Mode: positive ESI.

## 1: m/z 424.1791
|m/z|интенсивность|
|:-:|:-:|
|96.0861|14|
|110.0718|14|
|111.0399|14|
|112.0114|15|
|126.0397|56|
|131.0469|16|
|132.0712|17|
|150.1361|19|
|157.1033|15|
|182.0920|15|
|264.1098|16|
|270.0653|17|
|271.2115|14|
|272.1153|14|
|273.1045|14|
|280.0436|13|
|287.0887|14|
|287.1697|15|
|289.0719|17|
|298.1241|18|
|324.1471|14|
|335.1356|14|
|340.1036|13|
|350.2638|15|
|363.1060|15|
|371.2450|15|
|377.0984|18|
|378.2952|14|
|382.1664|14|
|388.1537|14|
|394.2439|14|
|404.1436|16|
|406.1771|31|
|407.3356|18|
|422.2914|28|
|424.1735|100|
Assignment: Losses from the precursor: 2 H2O to 388.1537, C2H2O to 382.1664. RT = 13.2 min

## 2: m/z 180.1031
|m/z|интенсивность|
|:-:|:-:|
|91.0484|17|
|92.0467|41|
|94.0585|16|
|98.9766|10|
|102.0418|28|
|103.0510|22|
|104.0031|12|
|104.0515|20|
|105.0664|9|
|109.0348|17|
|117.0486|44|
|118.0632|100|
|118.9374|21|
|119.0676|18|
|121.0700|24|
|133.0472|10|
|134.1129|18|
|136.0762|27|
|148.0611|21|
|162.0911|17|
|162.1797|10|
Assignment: Tentative composition C10H14NO2+. Much of the strong signal is not assigned to this ion. RT = 12.9 min

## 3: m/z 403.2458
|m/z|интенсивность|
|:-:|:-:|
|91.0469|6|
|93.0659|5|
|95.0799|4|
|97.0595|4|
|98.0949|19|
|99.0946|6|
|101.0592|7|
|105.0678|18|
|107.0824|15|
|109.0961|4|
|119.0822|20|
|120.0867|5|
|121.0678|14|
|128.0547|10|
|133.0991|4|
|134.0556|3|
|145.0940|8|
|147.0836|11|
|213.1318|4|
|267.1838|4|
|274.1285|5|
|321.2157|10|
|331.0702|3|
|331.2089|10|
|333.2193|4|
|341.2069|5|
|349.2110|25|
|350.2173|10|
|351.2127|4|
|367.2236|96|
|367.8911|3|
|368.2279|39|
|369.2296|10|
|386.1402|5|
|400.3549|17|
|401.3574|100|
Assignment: Losses from the precursor: 2 H2O to 367.2236, 3 H2O to 349.2110. Low-mass fragments fit 98.0949 C6H12N+. RT = 13.7 min

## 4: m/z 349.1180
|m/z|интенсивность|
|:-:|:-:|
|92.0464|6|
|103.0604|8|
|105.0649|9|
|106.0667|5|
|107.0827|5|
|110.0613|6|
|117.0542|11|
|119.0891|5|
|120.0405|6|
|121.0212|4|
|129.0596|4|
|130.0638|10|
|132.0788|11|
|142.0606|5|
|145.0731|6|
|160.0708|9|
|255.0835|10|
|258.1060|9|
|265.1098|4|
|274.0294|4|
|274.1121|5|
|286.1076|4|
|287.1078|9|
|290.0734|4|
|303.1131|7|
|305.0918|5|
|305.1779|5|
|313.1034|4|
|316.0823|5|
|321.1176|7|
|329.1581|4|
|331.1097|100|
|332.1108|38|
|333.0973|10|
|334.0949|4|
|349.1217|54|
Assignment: Tentative formulas, best first: C20H17N2O4+, score 0.87. Top candidate: [M+H]+ of C20H16N2O4. If C20H17N2O4+: peaks explained: 331.1097 C20H15N2O3+, 305.0918 C18H13N2O3+, 303.1131 C19H15N2O2+, 132.0788 C9H10N+, 130.0638 C9H8N+, 117.0542 C5H9O3+, 110.0613 C6H8NO+. RT = 12.5 min

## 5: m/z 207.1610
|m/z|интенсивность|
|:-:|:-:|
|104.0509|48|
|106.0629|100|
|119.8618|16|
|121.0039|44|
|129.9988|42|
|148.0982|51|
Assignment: Tentative formulas, best first: C11H19N4+, score 0.26. RT = 12.9 min

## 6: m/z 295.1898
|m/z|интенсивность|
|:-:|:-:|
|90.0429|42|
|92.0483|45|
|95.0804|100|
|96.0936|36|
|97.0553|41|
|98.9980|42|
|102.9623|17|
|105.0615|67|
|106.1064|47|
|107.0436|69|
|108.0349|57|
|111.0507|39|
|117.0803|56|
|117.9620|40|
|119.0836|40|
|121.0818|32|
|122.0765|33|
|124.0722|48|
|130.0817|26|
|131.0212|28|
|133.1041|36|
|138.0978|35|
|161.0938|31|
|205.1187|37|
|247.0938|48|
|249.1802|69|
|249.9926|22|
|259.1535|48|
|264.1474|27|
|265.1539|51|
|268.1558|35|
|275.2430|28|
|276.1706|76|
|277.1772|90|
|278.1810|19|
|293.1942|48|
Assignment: Losses from the precursor: H2O to 277.1772, CH5N to 264.1474. RT = 13.5 min

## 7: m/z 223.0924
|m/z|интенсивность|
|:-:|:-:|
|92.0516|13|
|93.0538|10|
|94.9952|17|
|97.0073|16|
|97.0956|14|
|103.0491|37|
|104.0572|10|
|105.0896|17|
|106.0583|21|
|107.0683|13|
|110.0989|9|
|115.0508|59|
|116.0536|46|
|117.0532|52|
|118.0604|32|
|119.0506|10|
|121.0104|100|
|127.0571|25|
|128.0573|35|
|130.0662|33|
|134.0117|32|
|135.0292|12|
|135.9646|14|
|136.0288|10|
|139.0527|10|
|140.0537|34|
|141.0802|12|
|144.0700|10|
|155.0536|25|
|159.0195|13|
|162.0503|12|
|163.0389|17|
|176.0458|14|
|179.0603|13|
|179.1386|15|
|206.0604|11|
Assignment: Low-mass fragments fit 117.0532 C5H9O3+, 107.0683 C4H11O3+, 105.0896 C5H13O2+, 93.0538 C3H9O3+. RT = 13.7 min

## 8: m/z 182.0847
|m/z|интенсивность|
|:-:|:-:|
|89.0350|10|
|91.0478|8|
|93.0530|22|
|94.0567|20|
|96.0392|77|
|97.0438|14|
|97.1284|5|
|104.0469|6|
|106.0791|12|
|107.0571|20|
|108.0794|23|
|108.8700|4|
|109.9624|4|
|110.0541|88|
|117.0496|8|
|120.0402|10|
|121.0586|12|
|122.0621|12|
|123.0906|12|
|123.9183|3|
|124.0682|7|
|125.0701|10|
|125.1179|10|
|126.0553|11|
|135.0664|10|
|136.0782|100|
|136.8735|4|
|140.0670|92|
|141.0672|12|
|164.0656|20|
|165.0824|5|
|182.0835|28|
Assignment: Losses from the precursor: CH2O2 to 136.0782, C2H4O2 to 122.0621. Low-mass fragments fit 93.0530 C3H9O3+. RT = 13.8 min

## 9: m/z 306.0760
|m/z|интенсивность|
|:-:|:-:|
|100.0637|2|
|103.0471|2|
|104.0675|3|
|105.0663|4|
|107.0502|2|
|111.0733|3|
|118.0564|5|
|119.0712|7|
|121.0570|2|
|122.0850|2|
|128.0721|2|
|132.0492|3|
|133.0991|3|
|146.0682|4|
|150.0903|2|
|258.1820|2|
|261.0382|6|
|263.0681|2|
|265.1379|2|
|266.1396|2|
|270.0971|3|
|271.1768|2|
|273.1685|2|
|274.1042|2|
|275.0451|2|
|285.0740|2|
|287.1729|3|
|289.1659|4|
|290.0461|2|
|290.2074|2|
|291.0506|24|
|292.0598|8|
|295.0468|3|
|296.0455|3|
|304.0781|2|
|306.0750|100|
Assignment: Losses from the precursor: HCl to 270.0971. RT = 14.0 min

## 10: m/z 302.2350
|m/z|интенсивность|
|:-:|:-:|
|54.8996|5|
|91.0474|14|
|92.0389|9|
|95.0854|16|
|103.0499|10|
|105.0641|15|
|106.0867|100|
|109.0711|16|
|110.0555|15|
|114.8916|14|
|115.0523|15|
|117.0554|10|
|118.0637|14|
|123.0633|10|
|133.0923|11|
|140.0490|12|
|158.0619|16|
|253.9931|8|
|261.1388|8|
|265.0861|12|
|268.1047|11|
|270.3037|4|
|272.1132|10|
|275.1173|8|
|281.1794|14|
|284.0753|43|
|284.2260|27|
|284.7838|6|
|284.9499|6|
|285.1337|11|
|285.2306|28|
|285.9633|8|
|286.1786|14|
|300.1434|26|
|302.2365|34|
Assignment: Tentative composition C16H32NO4+. RT = 12.7 min

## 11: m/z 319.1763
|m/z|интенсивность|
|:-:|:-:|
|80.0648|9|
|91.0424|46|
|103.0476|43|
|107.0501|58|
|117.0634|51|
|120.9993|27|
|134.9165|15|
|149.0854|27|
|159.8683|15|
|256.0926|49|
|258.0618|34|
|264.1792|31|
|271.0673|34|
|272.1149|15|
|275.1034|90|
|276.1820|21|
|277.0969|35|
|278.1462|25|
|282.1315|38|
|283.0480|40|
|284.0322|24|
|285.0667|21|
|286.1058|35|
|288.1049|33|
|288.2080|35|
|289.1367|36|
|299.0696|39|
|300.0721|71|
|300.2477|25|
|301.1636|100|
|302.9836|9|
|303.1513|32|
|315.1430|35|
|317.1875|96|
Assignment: Losses from the precursor: H2O to 301.1636. Low-mass fragments fit 117.0634 C4H9N2O2+. RT = 12.9 min

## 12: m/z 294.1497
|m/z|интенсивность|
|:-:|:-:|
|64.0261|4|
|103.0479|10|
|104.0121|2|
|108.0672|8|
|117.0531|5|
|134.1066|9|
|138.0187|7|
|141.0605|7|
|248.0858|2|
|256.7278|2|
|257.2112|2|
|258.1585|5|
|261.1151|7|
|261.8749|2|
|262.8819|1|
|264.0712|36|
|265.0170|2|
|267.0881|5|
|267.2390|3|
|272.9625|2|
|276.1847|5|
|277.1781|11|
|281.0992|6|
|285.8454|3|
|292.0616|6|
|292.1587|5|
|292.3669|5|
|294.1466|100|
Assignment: Low-mass fragments fit 117.0531 C5H9O3+, 103.0479 C3H7N2O2+. RT = 13.0 min

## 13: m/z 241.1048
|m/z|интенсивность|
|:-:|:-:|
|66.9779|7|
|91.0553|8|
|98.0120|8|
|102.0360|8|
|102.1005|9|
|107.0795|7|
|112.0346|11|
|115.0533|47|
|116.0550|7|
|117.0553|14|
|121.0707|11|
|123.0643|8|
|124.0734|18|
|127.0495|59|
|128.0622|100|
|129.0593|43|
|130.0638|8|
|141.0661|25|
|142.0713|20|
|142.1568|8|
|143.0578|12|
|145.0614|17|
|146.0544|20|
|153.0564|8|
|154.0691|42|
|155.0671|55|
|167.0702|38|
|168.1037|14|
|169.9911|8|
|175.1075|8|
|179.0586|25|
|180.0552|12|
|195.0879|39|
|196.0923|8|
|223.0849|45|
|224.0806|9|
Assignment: Low-mass fragments fit 107.0795 C3H11N2O2+, 102.1005 C4H12N3+. RT = 13.6 min

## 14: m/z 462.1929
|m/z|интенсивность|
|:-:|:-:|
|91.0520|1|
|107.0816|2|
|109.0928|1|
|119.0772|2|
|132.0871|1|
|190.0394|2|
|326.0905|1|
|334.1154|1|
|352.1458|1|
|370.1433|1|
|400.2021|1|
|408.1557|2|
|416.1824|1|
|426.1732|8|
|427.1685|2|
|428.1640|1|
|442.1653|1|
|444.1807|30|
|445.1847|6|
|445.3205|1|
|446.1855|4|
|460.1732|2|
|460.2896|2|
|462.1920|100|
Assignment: Losses from the precursor: H2O to 444.1807, 2 H2O to 426.1732. RT = 13.9 min

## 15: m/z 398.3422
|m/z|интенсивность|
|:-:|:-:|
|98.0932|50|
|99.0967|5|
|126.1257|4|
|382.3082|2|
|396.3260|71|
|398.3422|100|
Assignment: The ion is C27H44NO+. RT = 13.0 min

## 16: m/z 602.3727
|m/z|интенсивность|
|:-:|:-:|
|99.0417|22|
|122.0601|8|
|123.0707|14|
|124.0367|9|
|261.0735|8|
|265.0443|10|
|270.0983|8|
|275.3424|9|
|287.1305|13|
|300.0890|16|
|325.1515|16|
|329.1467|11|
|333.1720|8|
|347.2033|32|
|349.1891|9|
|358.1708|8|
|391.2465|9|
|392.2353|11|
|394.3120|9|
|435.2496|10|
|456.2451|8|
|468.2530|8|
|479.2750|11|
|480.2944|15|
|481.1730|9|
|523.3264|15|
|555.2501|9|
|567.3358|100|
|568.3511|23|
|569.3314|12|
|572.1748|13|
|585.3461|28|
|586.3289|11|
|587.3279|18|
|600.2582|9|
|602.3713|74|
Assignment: Losses from the precursor: NH3 to 585.3461, H2O + NH3 to 567.3358. RT = 12.7 min

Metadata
Organism: Bacteria (unidentified marine isolate)
Acquired on: micrOTOF-Q II
Sample metadata: extract: ethyl acetate; medium: A1 liquid medium; material: bacterial culture extract; insecticidal activity class: C; method: C18 reverse phase, ESI positive, micrOTOF-Q II
Study: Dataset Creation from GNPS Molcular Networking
